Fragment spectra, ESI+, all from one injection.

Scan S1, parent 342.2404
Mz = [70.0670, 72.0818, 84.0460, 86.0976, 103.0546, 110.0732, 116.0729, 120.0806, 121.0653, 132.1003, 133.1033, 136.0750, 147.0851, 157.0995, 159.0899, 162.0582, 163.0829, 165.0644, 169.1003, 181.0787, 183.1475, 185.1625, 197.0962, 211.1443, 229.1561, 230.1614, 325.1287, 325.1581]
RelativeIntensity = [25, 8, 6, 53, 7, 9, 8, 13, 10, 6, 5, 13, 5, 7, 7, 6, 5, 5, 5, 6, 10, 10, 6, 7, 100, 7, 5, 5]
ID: Ion C17H32N3O4+, likely [M+H]+ of C17H31N3O4; structure open. This scan alone may not settle the call. Eluted at 3.3 min.
Candidates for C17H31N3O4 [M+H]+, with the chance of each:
diprotin A, CCC(C)C(N)C(=O)N1CCCC1C(=O)NC(C(=O)O)C(C)CC: 0.18
Leu-Pro-Ile, CCC(C)C(NC(=O)C1CCCN1C(=O)C(N)CC(C)C)C(=O)O: 0.05
Ile-Pro-Leu, CCC(C)C(N)C(=O)N1CCCC1C(=O)NC(CC(C)C)C(=O)O: 0.03
other: 0.74

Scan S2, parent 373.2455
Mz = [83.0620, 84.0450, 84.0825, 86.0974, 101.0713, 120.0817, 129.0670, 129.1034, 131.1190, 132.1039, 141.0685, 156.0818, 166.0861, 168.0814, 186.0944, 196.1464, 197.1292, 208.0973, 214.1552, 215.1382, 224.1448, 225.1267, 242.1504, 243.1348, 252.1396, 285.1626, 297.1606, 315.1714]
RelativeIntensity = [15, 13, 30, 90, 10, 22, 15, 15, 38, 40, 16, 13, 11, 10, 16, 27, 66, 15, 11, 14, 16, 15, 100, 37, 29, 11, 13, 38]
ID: Fragments: 243.1348 C11H19N2O4+, 242.1504 C11H20N3O3+, 197.1292 C10H17N2O2+, 132.1039 C6H14NO2+, 131.1190 C6H15N2O+, 86.0974 C5H12N+. Ion C17H33N4O5+, likely [M+H]+ of C17H32N4O5; structure open. Eluted at 3.2 min.

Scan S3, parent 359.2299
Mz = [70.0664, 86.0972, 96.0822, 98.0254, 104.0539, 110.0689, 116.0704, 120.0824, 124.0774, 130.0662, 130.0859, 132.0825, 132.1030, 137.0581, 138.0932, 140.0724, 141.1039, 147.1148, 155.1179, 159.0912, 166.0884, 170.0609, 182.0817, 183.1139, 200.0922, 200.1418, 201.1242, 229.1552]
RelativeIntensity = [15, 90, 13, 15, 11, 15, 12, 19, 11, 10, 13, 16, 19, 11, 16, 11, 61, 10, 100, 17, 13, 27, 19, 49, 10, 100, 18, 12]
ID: Tentatively Asn-Ile-Leu, CCC(C)C(NC(=O)C(N)CC(N)=O)C(=O)NC(CC(C)C)C(=O)O or a related isomer (C16H30N4O5, [M+H]+). Eluted at 3.1 min.

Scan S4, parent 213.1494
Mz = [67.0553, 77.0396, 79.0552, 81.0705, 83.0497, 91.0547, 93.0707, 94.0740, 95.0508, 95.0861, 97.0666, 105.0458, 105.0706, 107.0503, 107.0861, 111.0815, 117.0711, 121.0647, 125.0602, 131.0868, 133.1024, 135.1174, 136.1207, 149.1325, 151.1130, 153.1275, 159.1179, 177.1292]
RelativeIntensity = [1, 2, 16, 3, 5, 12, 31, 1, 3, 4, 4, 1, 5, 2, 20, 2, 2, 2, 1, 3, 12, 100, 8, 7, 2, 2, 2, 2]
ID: Ion formula C12H21O3+; adduct and structure open. This scan alone may not settle the call. Eluted at 3.2 min.
Candidates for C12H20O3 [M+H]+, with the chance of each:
Dihydrojasmonic Acid, CCCCCC1C(=O)CCC1CC(=O)O: 0.17
other: 0.83

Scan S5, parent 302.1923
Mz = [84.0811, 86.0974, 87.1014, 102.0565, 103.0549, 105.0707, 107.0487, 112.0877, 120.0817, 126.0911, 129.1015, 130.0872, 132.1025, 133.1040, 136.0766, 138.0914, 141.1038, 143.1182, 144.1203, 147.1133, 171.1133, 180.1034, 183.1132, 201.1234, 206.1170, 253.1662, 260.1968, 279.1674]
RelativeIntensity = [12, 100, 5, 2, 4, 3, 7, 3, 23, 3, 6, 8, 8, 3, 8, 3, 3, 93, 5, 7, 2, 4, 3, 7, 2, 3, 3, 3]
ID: Small ions: 120.0817 C8H10N+, 86.0974 C5H12N+, 84.0811 C5H10N+. Often a marker: 120.0817 (phenylalanine immonium), 86.0974 (leucine or isoleucine immonium); isomers are possible. Eluted at 3.3 min.

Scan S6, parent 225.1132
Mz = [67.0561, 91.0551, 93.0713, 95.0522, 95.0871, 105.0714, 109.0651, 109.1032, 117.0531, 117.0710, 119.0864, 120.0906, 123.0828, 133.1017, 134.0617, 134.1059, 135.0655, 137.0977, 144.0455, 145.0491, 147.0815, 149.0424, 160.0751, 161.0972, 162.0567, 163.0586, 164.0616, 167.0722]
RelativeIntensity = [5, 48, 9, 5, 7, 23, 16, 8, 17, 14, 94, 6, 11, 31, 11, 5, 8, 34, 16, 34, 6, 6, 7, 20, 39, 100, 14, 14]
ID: Mass differences fit CH2O2 + H2O to 161.0972. Fragment formulas: 145.0491 C6H9O4+, 119.0864 C9H11+, 91.0551 C7H7+. Ion formula C12H17O4+; adduct and structure open. Eluted at 3.2 min.

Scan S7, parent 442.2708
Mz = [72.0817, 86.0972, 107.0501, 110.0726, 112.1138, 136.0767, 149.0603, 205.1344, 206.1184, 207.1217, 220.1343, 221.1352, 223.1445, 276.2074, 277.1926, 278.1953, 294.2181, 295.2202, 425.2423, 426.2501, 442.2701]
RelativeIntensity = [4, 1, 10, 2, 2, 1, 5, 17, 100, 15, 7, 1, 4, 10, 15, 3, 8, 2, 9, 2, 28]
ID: Peaks explained: 206.1184 C12H16NO2+, 205.1344 C12H17N2O+. Ion C25H36N3O4+, likely [M+H]+ of C25H35N3O4; structure open. Eluted at 3.3 min.
Candidates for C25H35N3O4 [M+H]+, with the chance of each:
NCCCCN(CCCNC(=O)CCc1ccc(O)cc1)C(=O)CCc1ccc(O)cc1 (in silico): 0.11
O=C(CCc1ccc(O)cc1)NCCCCNCCCNC(=O)CCc1ccc(O)cc1 (in silico): 0.05
other: 0.84

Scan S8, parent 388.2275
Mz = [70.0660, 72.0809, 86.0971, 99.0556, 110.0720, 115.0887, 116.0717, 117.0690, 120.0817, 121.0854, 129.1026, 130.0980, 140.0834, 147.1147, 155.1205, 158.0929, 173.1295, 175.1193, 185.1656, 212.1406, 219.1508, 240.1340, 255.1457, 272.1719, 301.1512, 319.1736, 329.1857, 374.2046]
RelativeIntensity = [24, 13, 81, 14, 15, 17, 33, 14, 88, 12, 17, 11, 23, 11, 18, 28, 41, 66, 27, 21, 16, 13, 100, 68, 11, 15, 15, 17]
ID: Small ions: 120.0817 C8H10N+, 116.0717 C5H10NO2+, 99.0556 C4H7N2O+, 86.0971 C5H12N+, 72.0809 C4H10N+, 70.0660 C4H8N+. Often a marker: 120.0817 (phenylalanine immonium), 86.0971 (leucine or isoleucine immonium), 70.0660 (proline immonium); isomers are possible. Eluted at 3.4 min.

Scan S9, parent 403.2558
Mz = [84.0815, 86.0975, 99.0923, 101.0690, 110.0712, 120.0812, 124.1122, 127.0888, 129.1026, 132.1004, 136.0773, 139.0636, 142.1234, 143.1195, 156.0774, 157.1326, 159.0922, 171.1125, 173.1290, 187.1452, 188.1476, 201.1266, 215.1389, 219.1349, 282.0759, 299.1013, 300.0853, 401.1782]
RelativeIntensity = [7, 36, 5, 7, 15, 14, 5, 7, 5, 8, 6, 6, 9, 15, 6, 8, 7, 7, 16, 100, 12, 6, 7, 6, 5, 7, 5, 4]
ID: Main product ions: 187.1452 C9H19N2O2+, 173.1290 C8H17N2O2+, 86.0975 C5H12N+. Tentative composition C18H35N4O6+. Eluted at 3.3 min.

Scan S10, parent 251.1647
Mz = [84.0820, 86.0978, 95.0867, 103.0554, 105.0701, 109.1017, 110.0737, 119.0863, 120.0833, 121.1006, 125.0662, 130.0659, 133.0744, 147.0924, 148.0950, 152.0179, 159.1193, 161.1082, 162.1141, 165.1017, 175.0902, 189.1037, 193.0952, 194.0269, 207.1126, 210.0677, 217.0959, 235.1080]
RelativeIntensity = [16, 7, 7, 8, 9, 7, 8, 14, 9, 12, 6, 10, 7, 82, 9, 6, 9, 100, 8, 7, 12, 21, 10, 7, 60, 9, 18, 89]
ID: Small ions: 119.0863 C9H11+, 109.1017 C8H13+, 103.0554 C8H7+, 95.0867 C7H11+, 86.0978 C5H12N+, 84.0820 C5H10N+. Often a marker: 84.0820 (lysine or pipecolate immonium); isomers are possible. Eluted at 3.3 min.

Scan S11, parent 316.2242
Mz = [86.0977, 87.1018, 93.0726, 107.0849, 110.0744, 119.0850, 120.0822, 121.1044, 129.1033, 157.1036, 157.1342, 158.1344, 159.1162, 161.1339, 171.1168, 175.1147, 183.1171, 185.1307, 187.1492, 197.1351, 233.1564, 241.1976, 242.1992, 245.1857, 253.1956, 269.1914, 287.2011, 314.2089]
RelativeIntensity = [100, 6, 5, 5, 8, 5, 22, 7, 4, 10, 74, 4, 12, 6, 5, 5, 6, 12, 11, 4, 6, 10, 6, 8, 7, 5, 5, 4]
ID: Ion C15H30N3O4+, likely [M+H]+ of C15H29N3O4; structure open. This scan alone may not settle the call. Eluted at 3.3 min.

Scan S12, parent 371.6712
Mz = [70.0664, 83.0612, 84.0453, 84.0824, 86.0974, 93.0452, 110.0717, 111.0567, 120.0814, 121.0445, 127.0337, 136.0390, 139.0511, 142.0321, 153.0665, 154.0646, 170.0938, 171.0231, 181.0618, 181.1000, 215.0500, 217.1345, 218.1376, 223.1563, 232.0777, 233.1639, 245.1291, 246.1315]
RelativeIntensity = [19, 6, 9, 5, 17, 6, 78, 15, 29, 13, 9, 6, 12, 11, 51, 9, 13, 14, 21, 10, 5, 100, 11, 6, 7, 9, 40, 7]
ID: Small ions: 120.0814 C8H10N+, 111.0567 C5H7N2O+, 86.0974 C5H12N+, 84.0824 C5H10N+, 84.0453 C4H6NO+, 83.0612 C4H7N2+, 70.0664 C4H8N+. Often a marker: 120.0814 (phenylalanine immonium), 86.0974 (leucine or isoleucine immonium), 70.0664 (proline immonium); isomers are possible. Eluted at 3.3 min.

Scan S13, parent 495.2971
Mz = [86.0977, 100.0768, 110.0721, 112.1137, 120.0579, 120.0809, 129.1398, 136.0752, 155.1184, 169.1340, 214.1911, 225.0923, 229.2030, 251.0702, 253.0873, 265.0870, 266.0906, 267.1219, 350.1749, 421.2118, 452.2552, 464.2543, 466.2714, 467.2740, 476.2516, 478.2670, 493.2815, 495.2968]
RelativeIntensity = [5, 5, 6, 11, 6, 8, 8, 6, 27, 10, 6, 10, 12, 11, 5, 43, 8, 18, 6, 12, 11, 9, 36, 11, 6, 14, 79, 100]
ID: Mass differences fit CH5N to 464.2543. Ion C28H39N4O4+, likely [M+H]+ of C28H38N4O4; structure open. This scan alone may not settle the call. Eluted at 3.2 min.
Candidates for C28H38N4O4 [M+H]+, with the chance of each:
O=C1CC2NCCCNCCCCN(CCCN1)C(=O)CCc1ccc(O)c(c1)Oc1ccc2cc1 (in silico): 0.10
other: 0.90

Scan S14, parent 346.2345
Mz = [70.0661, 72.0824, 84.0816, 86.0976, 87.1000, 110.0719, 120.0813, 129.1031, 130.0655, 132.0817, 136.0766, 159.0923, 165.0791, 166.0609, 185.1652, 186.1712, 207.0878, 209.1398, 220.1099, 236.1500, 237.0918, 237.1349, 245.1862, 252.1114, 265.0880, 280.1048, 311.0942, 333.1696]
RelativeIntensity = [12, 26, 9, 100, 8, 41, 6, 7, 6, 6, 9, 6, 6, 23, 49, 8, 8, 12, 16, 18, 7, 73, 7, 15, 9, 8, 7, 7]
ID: Tentative composition C16H32N3O5+. This scan alone may not settle the call. Eluted at 3.3 min.

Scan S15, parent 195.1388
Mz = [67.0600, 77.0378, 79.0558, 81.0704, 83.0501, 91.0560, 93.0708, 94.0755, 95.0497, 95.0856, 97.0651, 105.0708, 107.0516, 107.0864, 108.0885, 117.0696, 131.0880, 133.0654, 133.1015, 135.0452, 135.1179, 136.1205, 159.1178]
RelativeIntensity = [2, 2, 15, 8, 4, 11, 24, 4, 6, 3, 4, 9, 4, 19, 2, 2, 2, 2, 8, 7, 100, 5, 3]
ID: Mass differences fit C2H4O2 to 135.1179. Ion formula C12H19O2+; adduct and structure open. This scan alone may not settle the call. Eluted at 3.2 min.

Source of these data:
Organism: Mus musculus
MS platform: maXis
Study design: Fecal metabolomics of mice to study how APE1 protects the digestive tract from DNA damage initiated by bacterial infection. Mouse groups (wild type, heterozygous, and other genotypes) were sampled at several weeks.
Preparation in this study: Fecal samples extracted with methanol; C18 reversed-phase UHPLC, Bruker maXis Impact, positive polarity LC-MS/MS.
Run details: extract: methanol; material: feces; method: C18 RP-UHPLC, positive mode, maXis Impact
Data set: SEED Mouse Fecal
Tags: mouse, fecal, SEED
